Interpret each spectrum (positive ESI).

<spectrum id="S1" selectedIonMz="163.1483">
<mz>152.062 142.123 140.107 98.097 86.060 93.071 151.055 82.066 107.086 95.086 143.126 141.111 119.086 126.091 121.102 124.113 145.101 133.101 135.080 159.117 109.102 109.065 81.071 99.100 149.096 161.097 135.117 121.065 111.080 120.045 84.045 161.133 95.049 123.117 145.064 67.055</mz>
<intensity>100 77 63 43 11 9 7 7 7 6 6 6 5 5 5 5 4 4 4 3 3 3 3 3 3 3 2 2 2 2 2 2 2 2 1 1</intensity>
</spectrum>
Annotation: Ion formula probably C12H19+. This spectrum alone may not be enough to confirm it. Much of the strong signal is not assigned to this ion.

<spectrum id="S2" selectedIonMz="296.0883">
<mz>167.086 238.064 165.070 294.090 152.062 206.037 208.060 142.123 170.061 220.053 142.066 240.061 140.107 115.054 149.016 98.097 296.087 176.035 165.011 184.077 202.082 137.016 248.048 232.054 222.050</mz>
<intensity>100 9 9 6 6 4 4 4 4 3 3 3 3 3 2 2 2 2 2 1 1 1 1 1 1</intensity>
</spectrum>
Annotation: Candidate ion formulas, none certain: C15H19ClNOS+ (80% of fragment height).

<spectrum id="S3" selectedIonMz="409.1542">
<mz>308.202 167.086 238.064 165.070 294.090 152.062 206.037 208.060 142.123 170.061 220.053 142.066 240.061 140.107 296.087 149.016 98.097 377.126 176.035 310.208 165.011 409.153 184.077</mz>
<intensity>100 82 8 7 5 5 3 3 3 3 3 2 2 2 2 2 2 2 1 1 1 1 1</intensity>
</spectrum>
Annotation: Ion formula probably C20H26ClN2O5+. Much of the strong signal is not assigned to this ion.
